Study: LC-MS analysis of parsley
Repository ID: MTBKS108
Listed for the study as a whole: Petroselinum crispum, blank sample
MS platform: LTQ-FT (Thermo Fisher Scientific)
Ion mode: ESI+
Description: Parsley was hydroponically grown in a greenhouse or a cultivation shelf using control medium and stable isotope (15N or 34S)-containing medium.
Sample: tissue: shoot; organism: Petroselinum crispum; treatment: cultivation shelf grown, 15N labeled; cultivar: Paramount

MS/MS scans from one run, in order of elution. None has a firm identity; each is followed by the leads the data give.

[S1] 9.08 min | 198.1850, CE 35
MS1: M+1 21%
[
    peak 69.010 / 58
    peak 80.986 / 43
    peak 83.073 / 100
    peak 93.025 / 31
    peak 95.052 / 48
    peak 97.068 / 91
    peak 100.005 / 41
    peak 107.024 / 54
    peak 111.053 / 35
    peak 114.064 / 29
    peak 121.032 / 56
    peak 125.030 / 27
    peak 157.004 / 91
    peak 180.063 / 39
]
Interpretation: Tentative composition C12H24NO+. Some main peaks are unassigned, so the spectrum may be mixed.

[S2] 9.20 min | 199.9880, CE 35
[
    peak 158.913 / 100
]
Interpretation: Likely inorganic or metal-containing ion. (p = 0.65)

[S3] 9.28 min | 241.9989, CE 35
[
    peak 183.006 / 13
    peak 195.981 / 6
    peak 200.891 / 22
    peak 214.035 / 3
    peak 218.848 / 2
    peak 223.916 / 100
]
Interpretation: Likely inorganic or metal-containing ion. (p = 0.80)

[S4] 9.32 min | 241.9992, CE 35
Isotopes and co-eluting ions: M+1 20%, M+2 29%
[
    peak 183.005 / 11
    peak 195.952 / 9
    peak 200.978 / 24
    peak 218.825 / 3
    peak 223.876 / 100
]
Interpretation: Likely inorganic or metal-containing ion. (p = 0.65)

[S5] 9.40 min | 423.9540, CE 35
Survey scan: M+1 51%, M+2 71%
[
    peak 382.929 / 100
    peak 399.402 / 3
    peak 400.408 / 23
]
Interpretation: Likely inorganic or metal-containing ion. A better scan would help confirm this. (p = 0.78)

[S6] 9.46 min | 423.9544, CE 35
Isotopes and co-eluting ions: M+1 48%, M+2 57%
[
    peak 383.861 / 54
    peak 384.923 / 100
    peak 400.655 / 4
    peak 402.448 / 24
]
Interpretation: Likely inorganic or metal-containing ion. (p = 0.65)

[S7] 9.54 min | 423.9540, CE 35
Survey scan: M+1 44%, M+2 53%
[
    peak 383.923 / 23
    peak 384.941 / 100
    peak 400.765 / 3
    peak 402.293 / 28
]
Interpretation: Likely inorganic or metal-containing ion. (p = 0.65)

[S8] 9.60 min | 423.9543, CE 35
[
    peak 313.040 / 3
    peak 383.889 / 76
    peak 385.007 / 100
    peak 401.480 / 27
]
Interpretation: Likely inorganic or metal-containing ion. A better scan would help confirm this. (p = 0.78)
